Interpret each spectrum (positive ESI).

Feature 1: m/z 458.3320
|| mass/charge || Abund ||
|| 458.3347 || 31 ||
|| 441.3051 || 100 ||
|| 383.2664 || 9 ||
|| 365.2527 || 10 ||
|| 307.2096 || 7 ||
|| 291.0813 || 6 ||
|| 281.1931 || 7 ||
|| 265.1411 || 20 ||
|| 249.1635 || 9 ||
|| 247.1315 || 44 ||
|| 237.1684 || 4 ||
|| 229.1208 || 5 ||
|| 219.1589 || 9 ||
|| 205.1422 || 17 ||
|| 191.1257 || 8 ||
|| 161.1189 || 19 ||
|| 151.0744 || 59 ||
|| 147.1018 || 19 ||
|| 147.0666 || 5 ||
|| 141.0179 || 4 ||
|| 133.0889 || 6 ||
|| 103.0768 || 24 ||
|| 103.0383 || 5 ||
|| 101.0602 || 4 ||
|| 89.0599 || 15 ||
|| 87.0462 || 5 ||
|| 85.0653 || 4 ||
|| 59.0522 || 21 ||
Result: Small ions: 103.0768 C5H11O2+, 103.0383 C4H7O3+, 89.0599 C4H9O2+. Retention 3.6 min.

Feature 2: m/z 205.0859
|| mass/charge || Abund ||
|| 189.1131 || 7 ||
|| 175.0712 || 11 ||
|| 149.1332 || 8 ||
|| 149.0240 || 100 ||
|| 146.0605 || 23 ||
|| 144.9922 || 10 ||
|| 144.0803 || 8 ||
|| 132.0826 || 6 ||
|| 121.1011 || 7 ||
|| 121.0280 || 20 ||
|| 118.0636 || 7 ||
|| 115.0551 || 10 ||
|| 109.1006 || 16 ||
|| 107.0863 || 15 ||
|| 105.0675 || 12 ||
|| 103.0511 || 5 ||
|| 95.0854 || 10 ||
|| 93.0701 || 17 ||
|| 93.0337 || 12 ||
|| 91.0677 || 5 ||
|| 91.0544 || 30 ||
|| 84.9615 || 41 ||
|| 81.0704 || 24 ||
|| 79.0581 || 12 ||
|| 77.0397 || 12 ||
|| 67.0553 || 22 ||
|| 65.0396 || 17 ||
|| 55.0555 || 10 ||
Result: Precursor loses C4H8 to 149.0240. Best ion formula, uncertain: C12H13O3+. (p = 0.78). Retention 3.7 min.

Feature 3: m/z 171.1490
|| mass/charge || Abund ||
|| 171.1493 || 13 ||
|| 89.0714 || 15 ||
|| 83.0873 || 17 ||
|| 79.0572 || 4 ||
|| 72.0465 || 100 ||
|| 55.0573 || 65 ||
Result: The ion is C9H19N2O+. A better scan would help confirm this. Much of the strong signal is not assigned to this ion. Retention 3.6 min.

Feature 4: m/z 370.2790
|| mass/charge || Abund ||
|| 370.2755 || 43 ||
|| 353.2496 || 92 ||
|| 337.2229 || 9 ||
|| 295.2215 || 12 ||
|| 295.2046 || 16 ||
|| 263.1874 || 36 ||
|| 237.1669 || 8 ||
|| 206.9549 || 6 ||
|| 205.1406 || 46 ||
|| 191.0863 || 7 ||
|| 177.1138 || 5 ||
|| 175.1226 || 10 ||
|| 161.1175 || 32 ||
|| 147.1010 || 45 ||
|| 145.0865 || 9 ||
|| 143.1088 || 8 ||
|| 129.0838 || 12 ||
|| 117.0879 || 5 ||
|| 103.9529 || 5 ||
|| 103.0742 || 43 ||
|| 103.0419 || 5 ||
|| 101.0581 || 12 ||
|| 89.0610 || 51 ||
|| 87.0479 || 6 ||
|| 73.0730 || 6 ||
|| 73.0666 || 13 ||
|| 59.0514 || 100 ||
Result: The ion is C17H40NO7+. A better scan would help confirm this. Retention 3.7 min.

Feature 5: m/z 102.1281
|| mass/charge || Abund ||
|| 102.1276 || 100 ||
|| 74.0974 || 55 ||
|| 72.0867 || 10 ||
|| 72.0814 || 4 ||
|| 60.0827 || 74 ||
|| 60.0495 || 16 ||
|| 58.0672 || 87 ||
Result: Precursor loses C2H4 to 74.0974, C3H6 to 60.0827. The ion is C6H16N+. May be an in-source fragment. Much of the strong signal is not assigned to this ion. Retention 3.7 min.

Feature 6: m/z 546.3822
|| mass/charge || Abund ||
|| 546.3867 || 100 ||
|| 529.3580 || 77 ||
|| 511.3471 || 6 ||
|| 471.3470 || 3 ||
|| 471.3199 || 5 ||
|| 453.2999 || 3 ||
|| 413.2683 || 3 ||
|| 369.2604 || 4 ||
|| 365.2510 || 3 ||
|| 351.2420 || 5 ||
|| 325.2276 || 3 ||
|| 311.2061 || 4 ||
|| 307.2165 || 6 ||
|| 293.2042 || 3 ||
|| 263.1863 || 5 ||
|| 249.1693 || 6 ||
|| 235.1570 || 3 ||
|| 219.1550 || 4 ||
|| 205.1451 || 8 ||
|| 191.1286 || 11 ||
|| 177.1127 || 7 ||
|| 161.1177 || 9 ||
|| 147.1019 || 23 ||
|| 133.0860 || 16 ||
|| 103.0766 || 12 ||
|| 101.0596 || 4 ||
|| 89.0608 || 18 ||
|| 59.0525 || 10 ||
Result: Precursor loses NH3 to 529.3580. Small ions: 103.0766 C5H11O2+, 89.0608 C4H9O2+. Often a marker: 89.0608 (polyethylene glycol unit); isomers are possible. Retention 3.7 min.

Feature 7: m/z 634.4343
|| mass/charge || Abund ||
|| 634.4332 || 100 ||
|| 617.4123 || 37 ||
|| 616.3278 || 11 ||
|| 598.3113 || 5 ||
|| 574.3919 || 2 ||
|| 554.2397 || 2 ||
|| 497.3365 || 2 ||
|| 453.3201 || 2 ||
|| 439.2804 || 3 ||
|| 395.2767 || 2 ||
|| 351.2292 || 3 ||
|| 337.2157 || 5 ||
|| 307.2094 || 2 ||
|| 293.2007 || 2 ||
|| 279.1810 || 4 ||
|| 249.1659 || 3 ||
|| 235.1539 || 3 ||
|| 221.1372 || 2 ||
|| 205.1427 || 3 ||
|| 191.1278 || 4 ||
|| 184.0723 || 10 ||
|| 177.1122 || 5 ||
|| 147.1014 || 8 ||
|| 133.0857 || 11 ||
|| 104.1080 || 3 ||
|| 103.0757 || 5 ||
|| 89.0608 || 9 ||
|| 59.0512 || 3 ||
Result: Precursor loses NH3 to 617.4123. Small ions: 104.1080 C5H14NO+, 89.0608 C4H9O2+. Often a marker: 89.0608 (polyethylene glycol unit); isomers are possible. Retention 3.8 min.

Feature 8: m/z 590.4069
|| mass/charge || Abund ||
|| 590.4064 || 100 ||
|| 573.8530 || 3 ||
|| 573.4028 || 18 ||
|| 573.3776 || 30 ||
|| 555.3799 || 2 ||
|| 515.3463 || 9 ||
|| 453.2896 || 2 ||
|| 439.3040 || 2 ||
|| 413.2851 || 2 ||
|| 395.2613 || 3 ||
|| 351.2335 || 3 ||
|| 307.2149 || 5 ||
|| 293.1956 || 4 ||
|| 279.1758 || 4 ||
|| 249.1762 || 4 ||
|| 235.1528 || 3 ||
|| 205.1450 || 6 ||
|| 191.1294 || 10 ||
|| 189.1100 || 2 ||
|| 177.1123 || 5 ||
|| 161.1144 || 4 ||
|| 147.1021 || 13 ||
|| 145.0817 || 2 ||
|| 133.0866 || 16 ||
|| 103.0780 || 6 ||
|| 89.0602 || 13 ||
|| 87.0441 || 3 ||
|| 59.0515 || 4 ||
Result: Small ions: 89.0602 C4H9O2+, 87.0441 C4H7O2+. Often a marker: 89.0602 (polyethylene glycol unit); isomers are possible. Retention 3.7 min.

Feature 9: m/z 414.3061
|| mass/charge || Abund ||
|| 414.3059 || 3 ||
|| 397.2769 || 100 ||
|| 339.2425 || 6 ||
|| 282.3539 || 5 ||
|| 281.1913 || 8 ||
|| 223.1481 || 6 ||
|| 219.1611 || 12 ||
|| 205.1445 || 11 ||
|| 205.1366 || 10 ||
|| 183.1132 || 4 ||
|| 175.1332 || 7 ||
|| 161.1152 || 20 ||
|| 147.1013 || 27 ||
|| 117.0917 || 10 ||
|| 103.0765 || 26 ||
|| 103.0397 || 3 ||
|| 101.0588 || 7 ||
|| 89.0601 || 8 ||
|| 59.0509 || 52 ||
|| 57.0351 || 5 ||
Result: Small ions: 89.0601 C4H9O2+, 57.0351 C3H5O+. Retention 3.6 min.

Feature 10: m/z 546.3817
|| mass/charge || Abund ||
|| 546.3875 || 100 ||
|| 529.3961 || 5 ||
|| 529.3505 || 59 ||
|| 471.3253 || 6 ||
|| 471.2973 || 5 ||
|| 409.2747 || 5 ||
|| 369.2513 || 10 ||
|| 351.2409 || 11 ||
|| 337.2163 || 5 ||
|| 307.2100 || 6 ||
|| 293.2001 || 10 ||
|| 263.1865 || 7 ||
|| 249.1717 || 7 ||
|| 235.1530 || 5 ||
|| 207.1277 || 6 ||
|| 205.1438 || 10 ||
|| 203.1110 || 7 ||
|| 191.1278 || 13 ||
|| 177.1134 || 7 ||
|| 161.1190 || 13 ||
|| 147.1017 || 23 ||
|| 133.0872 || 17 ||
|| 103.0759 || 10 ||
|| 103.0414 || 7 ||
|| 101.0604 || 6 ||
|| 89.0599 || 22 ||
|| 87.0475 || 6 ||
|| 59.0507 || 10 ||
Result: Small ions: 89.0599 C4H9O2+, 59.0507 C3H7O+. Often a marker: 89.0599 (polyethylene glycol unit); isomers are possible. Retention 3.7 min.

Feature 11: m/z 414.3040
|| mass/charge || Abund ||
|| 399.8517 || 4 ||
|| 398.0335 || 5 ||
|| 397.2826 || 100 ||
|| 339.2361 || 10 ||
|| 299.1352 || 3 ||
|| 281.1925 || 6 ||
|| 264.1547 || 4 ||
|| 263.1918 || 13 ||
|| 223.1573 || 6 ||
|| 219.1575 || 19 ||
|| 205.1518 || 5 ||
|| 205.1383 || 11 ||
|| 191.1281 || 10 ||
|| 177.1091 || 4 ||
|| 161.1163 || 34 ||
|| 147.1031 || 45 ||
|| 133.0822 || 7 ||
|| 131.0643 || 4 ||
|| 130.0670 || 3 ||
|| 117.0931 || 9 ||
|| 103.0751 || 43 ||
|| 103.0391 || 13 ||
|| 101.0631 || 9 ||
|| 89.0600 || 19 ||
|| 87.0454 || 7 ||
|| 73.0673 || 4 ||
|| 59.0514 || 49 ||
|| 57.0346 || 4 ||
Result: Precursor loses NH3 to 397.2826. Small ions: 103.0391 C4H7O3+, 89.0600 C4H9O2+, 87.0454 C4H7O2+. Often a marker: 89.0600 (polyethylene glycol unit); isomers are possible. Retention 3.7 min.

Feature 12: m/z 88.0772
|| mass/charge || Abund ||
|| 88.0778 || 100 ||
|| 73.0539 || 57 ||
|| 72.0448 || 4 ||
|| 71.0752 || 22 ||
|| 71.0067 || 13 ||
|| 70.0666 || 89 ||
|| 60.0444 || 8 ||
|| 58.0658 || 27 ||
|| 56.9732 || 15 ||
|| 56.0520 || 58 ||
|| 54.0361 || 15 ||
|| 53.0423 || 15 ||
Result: Precursor loses H2O to 70.0666, CH4O to 56.0520. Small ions: 70.0666 C4H8N+, 60.0444 C2H6NO+, 58.0658 C3H8N+. Often a marker: 70.0666 (proline immonium); isomers are possible. Retention 3.6 min.

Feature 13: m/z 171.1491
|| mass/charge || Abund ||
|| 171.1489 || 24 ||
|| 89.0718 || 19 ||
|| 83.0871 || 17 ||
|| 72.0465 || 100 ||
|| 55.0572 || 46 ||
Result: Small ions: 89.0718 C3H9N2O+, 83.0871 C6H11+. Retention 3.7 min.

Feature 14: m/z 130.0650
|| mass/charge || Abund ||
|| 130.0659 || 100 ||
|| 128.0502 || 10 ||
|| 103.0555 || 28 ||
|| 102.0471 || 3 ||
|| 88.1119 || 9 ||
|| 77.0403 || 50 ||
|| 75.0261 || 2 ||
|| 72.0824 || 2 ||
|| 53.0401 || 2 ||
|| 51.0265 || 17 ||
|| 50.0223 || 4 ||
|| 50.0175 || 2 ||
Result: Precursor loses HCN to 103.0555. The ion is C9H8N+. Retention 3.7 min.

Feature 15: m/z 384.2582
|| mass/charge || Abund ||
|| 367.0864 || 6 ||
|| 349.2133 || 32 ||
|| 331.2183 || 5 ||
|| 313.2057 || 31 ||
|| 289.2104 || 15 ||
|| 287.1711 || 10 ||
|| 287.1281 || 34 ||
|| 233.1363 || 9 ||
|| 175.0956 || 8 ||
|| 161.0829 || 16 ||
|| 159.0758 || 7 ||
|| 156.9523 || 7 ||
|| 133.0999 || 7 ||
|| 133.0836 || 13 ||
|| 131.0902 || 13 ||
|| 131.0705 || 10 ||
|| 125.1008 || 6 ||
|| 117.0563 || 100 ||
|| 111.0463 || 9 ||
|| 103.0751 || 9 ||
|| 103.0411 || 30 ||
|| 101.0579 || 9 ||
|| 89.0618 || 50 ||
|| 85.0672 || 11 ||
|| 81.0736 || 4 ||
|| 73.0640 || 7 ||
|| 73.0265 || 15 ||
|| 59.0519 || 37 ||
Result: Best ion formula, uncertain: C17H38NO8+. Much of the strong signal is not assigned to this ion. Retention 3.7 min.

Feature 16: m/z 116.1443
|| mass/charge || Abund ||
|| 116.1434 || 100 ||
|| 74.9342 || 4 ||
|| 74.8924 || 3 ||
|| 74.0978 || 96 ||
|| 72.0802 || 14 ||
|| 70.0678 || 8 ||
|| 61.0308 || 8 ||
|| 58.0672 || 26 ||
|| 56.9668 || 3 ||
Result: Precursor loses C3H6 to 74.0978. Ion C7H18N+, likely [M+H]+ of C7H17N; structure open. Class: Organonitrogen compounds. (p = 0.71). Retention 3.6 min.
Possible structures (probability): CCCN(CC)CC as [M+H]+: 0.19; ethyl-dimethyl-propylazanium, CCC[N+](C)(C)CC as [M]+: 0.04; methanidyl(dipropyl)azanium, [CH2-][NH+](CCC)CCC as [M+H]+: 0.04; other: 0.73

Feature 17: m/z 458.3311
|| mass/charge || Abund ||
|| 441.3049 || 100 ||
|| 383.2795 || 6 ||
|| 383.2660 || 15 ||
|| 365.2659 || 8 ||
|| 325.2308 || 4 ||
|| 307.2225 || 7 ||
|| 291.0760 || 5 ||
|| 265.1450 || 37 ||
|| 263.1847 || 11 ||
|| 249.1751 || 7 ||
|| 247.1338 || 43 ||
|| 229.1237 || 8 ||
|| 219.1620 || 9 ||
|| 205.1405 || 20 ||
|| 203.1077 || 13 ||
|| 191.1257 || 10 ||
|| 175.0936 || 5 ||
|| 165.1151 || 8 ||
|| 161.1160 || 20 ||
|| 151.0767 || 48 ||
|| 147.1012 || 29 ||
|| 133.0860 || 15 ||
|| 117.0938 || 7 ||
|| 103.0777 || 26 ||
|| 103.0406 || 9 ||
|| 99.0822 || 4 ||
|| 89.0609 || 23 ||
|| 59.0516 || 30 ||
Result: Best ion formula, uncertain: C21H48NO9+. This spectrum alone may not be enough to confirm it. (p = 0.54). Retention 3.7 min.

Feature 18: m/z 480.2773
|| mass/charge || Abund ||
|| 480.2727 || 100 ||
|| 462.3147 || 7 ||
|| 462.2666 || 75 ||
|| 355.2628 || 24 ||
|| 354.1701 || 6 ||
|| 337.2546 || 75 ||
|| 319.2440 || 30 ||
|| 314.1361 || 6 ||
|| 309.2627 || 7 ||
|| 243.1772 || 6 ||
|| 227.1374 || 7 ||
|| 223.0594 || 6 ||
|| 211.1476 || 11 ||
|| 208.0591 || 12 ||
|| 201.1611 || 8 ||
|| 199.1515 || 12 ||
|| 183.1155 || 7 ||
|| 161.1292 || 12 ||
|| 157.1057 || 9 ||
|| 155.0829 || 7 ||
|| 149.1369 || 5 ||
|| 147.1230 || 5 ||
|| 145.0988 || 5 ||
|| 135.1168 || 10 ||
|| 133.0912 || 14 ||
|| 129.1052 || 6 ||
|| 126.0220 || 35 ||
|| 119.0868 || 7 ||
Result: Small ions: 119.0868 C9H11+. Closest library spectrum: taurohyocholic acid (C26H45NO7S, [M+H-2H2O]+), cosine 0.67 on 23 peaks; too weak to name it. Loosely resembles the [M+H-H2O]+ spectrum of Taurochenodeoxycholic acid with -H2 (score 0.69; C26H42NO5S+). Retention 3.8 min.

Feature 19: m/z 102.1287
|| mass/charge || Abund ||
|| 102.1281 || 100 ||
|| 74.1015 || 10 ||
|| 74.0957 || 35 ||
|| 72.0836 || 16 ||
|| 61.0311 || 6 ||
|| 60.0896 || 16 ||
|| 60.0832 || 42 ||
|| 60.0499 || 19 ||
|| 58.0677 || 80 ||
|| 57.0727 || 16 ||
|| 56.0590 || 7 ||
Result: Precursor loses C3H6 to 60.0832. Small ions: 74.0957 C4H12N+. Retention 3.8 min.

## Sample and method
Species: Homo sapiens
Instrument: Q-Tof Premier
Study design: Serum metabolomics of human samples analysed by LC-MS on a Q-Tof Premier.
Method: Q-Tof Premier
Material: serum
Dataset: serum metabolomics
